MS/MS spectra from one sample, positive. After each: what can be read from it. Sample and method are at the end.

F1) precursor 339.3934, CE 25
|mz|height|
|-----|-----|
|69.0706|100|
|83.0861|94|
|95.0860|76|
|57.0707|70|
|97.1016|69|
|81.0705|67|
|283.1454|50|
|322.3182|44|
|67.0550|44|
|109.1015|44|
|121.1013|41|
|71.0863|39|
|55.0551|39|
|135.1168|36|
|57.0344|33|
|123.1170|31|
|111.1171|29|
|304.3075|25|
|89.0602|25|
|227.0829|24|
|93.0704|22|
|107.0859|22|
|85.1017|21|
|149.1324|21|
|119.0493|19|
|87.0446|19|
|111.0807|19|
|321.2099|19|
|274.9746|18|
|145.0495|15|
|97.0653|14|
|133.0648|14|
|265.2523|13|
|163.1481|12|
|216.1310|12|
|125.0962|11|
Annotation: By mass alone: 109.1015 C8H13+, 107.0859 C8H11+, 97.1016 C7H13+, 97.0653 C6H9O+, 95.0860 C7H11+, 93.0704 C7H9+, 89.0602 C4H9O2+, 87.0446 C4H7O2+, 85.1017 C6H13+, 83.0861 C6H11+, 81.0705 C6H9+, 71.0863 C5H11+, 69.0706 C5H9+, 67.0550 C5H7+, 57.0707 C4H9+, 57.0344 C3H5O+, 55.0551 C4H7+. Often a marker: 89.0602 (polyethylene glycol unit); isomers are possible.

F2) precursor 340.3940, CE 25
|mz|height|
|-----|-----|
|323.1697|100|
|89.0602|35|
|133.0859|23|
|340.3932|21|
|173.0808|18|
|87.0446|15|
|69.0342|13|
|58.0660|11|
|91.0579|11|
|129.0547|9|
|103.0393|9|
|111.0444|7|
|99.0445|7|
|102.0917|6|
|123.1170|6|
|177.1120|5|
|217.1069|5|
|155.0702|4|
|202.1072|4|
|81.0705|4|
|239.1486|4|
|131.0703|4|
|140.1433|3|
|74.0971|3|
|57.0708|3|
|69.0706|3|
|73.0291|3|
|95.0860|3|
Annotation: By mass alone: 111.0444 C6H7O2+, 103.0393 C4H7O3+, 102.0917 C5H12NO+, 99.0445 C5H7O2+, 89.0602 C4H9O2+, 87.0446 C4H7O2+, 69.0342 C4H5O+, 58.0660 C3H8N+. Often a marker: 89.0602 (polyethylene glycol unit); isomers are possible.

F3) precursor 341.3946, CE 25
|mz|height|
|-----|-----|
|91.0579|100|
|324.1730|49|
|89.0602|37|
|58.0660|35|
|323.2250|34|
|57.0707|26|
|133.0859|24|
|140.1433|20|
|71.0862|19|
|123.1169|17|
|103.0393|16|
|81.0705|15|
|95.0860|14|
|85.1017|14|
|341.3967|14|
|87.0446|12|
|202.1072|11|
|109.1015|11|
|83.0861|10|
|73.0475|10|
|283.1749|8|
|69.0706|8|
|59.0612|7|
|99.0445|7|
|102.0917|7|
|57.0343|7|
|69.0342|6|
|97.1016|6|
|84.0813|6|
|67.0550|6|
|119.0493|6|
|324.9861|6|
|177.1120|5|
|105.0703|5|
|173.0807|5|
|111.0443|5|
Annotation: By mass alone: 109.1015 C8H13+, 105.0703 C8H9+, 103.0393 C4H7O3+, 102.0917 C5H12NO+, 99.0445 C5H7O2+, 97.1016 C7H13+, 95.0860 C7H11+, 89.0602 C4H9O2+, 87.0446 C4H7O2+, 85.1017 C6H13+, 84.0813 C5H10N+, 83.0861 C6H11+, 81.0705 C6H9+, 71.0862 C5H11+, 69.0706 C5H9+, 69.0342 C4H5O+, 67.0550 C5H7+, 59.0612 C2H7N2+, 58.0660 C3H8N+, 57.0707 C4H9+, 57.0343 C3H5O+. Often a marker: 89.0602 (polyethylene glycol unit); isomers are possible.

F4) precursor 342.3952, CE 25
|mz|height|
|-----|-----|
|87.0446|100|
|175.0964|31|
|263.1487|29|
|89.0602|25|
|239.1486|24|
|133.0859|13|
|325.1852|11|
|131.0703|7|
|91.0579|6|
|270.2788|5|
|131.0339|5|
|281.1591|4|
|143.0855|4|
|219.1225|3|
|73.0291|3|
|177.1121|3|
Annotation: By mass alone: 89.0602 C4H9O2+, 87.0446 C4H7O2+. Often a marker: 89.0602 (polyethylene glycol unit); isomers are possible.

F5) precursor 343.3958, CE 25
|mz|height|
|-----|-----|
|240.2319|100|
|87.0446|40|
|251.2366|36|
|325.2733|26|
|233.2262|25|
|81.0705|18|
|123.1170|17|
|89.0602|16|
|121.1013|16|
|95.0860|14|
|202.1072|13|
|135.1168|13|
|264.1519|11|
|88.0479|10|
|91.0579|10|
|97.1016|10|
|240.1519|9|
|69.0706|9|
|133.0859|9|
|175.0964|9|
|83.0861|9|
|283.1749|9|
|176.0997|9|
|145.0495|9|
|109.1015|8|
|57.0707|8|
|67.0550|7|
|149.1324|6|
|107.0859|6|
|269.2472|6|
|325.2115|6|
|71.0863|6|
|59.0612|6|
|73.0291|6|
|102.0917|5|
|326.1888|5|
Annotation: By mass alone: 109.1015 C8H13+, 107.0859 C8H11+, 102.0917 C5H12NO+, 97.1016 C7H13+, 95.0860 C7H11+, 89.0602 C4H9O2+, 87.0446 C4H7O2+, 83.0861 C6H11+, 81.0705 C6H9+, 73.0291 C3H5O2+, 71.0863 C5H11+, 69.0706 C5H9+, 67.0550 C5H7+, 59.0612 C2H7N2+, 57.0707 C4H9+. Often a marker: 89.0602 (polyethylene glycol unit); isomers are possible.

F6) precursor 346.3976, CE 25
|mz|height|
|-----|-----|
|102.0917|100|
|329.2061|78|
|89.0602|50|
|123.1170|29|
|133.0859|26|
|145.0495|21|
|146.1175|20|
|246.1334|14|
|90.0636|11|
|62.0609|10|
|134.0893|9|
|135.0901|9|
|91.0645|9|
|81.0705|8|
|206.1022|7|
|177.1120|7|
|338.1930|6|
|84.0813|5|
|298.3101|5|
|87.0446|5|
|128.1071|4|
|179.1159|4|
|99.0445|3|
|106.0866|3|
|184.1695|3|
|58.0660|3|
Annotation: By mass alone: 102.0917 C5H12NO+, 89.0602 C4H9O2+, 81.0705 C6H9+, 62.0609 C2H8NO+. Often a marker: 89.0602 (polyethylene glycol unit); isomers are possible.

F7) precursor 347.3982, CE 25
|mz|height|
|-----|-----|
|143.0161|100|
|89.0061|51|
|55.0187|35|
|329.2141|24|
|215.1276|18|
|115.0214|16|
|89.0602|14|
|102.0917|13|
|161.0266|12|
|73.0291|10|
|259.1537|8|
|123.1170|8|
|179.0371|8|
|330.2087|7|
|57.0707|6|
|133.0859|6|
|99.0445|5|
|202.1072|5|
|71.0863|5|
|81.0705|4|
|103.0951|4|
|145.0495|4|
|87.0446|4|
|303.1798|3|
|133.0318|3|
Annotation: By mass alone: 102.0917 C5H12NO+, 99.0445 C5H7O2+, 89.0602 C4H9O2+, 73.0291 C3H5O2+, 57.0707 C4H9+.

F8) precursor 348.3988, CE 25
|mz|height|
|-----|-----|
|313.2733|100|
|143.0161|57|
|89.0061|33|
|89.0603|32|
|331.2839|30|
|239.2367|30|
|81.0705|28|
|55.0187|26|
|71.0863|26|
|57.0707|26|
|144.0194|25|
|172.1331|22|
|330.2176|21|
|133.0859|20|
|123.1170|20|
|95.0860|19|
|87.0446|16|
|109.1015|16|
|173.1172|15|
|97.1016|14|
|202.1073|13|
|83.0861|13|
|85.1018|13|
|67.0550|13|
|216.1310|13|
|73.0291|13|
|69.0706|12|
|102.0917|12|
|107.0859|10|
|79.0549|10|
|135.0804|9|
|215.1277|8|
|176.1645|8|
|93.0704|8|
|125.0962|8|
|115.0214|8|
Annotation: By mass alone: 109.1015 C8H13+, 107.0859 C8H11+, 102.0917 C5H12NO+, 97.1016 C7H13+, 95.0860 C7H11+, 93.0704 C7H9+, 89.0603 C4H9O2+, 87.0446 C4H7O2+, 85.1018 C6H13+, 83.0861 C6H11+, 81.0705 C6H9+, 79.0549 C6H7+, 73.0291 C3H5O2+, 71.0863 C5H11+, 69.0706 C5H9+, 67.0550 C5H7+, 57.0707 C4H9+. Often a marker: 89.0603 (polyethylene glycol unit); isomers are possible.

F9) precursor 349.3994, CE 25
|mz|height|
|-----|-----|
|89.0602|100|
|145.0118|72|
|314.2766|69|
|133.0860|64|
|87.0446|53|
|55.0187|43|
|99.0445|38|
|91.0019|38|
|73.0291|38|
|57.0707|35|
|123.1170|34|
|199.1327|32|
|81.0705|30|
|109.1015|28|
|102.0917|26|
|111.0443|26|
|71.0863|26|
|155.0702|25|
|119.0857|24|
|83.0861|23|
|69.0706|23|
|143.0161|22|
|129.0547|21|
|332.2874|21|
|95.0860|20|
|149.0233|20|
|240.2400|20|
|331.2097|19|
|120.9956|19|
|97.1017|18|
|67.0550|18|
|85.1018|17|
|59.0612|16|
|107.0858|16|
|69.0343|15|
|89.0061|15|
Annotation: By mass alone: 111.0443 C6H7O2+, 109.1015 C8H13+, 107.0858 C8H11+, 102.0917 C5H12NO+, 99.0445 C5H7O2+, 97.1017 C7H13+, 95.0860 C7H11+, 89.0602 C4H9O2+, 87.0446 C4H7O2+, 85.1018 C6H13+, 83.0861 C6H11+, 81.0705 C6H9+, 73.0291 C3H5O2+, 71.0863 C5H11+, 69.0706 C5H9+, 69.0343 C4H5O+, 67.0550 C5H7+, 59.0612 C2H7N2+, 57.0707 C4H9+. Often a marker: 89.0602 (polyethylene glycol unit); isomers are possible.

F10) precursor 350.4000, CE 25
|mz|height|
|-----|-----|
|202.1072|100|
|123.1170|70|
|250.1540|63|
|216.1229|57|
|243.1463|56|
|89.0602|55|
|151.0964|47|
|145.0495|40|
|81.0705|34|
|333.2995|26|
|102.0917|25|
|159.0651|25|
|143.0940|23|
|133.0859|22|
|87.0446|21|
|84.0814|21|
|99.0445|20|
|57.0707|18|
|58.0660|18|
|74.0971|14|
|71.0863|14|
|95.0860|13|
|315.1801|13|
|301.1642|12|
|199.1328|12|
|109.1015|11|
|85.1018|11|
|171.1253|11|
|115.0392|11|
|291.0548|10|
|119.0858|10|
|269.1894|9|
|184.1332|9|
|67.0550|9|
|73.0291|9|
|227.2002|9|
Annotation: By mass alone: 143.0940 C5H11N4O+, 109.1015 C8H13+, 102.0917 C5H12NO+, 99.0445 C5H7O2+, 95.0860 C7H11+, 89.0602 C4H9O2+, 87.0446 C4H7O2+, 85.1018 C6H13+, 84.0814 C5H10N+, 81.0705 C6H9+, 74.0971 C4H12N+, 73.0291 C3H5O2+, 71.0863 C5H11+, 67.0550 C5H7+, 58.0660 C3H8N+, 57.0707 C4H9+. Often a marker: 89.0602 (polyethylene glycol unit), 84.0814 (lysine or pipecolate immonium); isomers are possible.

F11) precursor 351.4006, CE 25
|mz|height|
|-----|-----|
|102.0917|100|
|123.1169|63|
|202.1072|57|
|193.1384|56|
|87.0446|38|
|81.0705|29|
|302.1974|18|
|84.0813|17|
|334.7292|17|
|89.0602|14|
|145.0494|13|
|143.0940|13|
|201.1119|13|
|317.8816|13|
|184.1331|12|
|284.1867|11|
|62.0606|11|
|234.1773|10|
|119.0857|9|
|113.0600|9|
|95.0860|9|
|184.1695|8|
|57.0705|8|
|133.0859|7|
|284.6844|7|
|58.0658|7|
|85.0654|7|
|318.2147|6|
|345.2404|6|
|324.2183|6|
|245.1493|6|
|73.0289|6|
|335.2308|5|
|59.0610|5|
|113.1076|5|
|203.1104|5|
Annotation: By mass alone: 143.0940 C5H11N4O+, 102.0917 C5H12NO+, 95.0860 C7H11+, 89.0602 C4H9O2+, 87.0446 C4H7O2+, 85.0654 C5H9O+, 84.0813 C5H10N+, 81.0705 C6H9+, 73.0289 C3H5O2+, 62.0606 C2H8NO+, 59.0610 C2H7N2+, 58.0658 C3H8N+, 57.0705 C4H9+. Often a marker: 84.0813 (lysine or pipecolate immonium); isomers are possible.

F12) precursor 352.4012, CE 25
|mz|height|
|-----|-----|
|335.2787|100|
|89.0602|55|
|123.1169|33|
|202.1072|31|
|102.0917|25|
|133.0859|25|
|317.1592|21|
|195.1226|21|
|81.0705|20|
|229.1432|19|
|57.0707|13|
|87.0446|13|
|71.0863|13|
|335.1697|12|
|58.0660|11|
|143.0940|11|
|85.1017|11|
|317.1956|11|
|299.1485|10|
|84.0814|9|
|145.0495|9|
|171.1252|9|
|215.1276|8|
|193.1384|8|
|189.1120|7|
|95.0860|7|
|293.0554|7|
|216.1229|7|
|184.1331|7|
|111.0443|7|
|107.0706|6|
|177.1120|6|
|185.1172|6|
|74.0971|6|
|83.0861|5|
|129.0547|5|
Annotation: By mass alone: 143.0940 C5H11N4O+, 107.0706 C4H11O3+, 102.0917 C5H12NO+, 95.0860 C7H11+, 89.0602 C4H9O2+, 87.0446 C4H7O2+, 85.1017 C6H13+, 84.0814 C5H10N+, 83.0861 C6H11+, 81.0705 C6H9+, 74.0971 C4H12N+, 71.0863 C5H11+, 58.0660 C3H8N+, 57.0707 C4H9+. Often a marker: 89.0602 (polyethylene glycol unit); isomers are possible.

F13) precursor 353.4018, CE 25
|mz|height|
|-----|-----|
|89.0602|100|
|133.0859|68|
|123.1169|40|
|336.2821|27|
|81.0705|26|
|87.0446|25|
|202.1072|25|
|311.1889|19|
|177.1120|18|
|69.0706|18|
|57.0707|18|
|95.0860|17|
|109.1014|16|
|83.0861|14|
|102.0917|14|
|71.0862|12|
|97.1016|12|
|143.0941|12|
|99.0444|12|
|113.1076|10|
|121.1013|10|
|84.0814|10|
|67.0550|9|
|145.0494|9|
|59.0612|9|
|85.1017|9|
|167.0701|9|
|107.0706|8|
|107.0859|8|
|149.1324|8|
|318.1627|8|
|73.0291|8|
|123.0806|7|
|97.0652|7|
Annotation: By mass alone: 143.0941 C5H11N4O+, 107.0859 C8H11+, 107.0706 C4H11O3+, 102.0917 C5H12NO+, 99.0444 C5H7O2+, 97.1016 C7H13+, 97.0652 C6H9O+, 95.0860 C7H11+, 89.0602 C4H9O2+, 87.0446 C4H7O2+, 85.1017 C6H13+, 84.0814 C5H10N+, 83.0861 C6H11+, 81.0705 C6H9+, 73.0291 C3H5O2+, 71.0862 C5H11+, 69.0706 C5H9+, 67.0550 C5H7+, 59.0612 C2H7N2+, 57.0707 C4H9+. Often a marker: 89.0602 (polyethylene glycol unit); isomers are possible.

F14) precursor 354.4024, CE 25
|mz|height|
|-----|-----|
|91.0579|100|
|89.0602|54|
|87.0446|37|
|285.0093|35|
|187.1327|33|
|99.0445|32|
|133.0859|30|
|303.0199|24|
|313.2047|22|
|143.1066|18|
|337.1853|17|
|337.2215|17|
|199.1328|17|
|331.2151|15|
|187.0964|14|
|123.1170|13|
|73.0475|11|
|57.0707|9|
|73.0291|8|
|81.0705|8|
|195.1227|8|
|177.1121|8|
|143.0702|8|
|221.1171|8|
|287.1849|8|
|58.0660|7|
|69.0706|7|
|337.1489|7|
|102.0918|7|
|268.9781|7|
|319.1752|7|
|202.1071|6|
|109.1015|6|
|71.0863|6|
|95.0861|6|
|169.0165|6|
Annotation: By mass alone: 109.1015 C8H13+, 102.0918 C5H12NO+, 99.0445 C5H7O2+, 95.0861 C7H11+, 89.0602 C4H9O2+, 87.0446 C4H7O2+, 81.0705 C6H9+, 73.0291 C3H5O2+, 71.0863 C5H11+, 69.0706 C5H9+, 58.0660 C3H8N+, 57.0707 C4H9+. Often a marker: 89.0602 (polyethylene glycol unit); isomers are possible.

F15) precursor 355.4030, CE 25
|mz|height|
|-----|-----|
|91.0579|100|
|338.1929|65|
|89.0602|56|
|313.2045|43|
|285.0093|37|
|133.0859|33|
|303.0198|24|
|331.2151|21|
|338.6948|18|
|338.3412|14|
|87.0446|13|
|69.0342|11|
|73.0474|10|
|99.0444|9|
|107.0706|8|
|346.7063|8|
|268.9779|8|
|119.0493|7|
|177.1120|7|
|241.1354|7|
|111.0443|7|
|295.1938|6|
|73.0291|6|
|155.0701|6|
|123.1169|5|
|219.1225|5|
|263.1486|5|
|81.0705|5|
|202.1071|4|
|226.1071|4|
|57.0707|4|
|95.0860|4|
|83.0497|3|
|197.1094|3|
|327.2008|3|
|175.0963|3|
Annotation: By mass alone: 107.0706 C4H11O3+, 99.0444 C5H7O2+, 89.0602 C4H9O2+, 87.0446 C4H7O2+, 73.0291 C3H5O2+, 69.0342 C4H5O+. Often a marker: 89.0602 (polyethylene glycol unit); isomers are possible.

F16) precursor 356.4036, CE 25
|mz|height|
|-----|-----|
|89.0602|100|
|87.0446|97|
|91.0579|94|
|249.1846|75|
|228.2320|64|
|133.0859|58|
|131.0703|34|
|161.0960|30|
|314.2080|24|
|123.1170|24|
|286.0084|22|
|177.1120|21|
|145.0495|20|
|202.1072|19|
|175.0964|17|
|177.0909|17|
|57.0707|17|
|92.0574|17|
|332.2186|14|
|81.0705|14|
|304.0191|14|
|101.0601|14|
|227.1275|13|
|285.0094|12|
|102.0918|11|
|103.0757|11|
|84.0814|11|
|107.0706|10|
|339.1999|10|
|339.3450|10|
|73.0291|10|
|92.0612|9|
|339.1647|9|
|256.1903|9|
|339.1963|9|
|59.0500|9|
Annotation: By mass alone: 107.0706 C4H11O3+, 103.0757 C5H11O2+, 102.0918 C5H12NO+, 101.0601 C5H9O2+, 89.0602 C4H9O2+, 87.0446 C4H7O2+, 84.0814 C5H10N+, 81.0705 C6H9+, 73.0291 C3H5O2+, 59.0500 C3H7O+, 57.0707 C4H9+. Often a marker: 89.0602 (polyethylene glycol unit); isomers are possible.

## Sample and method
Organism: Mus musculus
Mass spectrometer: Thermo Q Exactive Plus Orbitrap
Material: liver
Time: 12 weeks
Treatment: vehicle (PBS)
Sample: sample source: Liver; condition: PBS; chromatography: None (Direct infusion)
Project: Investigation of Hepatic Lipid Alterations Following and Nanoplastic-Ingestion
